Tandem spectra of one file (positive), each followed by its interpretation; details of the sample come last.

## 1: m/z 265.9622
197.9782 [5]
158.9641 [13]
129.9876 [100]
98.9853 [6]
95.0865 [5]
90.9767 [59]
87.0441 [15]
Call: Likely inorganic or metal-containing ion. RT = 499 s

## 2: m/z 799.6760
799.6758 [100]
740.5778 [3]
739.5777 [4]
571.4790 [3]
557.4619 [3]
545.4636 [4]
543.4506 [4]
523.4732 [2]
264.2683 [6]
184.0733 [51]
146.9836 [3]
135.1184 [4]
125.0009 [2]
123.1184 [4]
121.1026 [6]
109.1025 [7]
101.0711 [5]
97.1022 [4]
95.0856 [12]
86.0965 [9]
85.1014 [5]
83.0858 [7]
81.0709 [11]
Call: Low-mass fragments fit 121.1026 C9H13+, 109.1025 C8H13+, 101.0711 C4H9N2O+, 97.1022 C7H13+, 95.0856 C7H11+, 86.0965 C5H12N+, 85.1014 C6H13+, 83.0858 C6H11+, 81.0709 C6H9+. RT = 499 s

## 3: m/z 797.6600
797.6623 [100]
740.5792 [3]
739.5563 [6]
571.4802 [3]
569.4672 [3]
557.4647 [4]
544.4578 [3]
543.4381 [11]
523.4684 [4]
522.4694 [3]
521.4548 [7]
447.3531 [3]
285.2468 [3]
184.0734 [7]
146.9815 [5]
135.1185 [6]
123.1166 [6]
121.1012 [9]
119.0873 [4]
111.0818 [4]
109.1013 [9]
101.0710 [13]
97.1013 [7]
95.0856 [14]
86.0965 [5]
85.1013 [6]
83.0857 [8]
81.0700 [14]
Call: Low-mass fragments fit 121.1012 C9H13+, 111.0818 C7H11O+, 109.1013 C8H13+, 101.0710 C4H9N2O+, 97.1013 C7H13+, 95.0856 C7H11+, 86.0965 C5H12N+, 85.1013 C6H13+, 83.0857 C6H11+, 81.0700 C6H9+. RT = 500 s

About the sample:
MS platform: Q Exactive
Preparation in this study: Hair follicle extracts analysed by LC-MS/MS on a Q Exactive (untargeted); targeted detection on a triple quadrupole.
Sample metadata: run type: standard
Project: hair follicles propimycin detection
Repository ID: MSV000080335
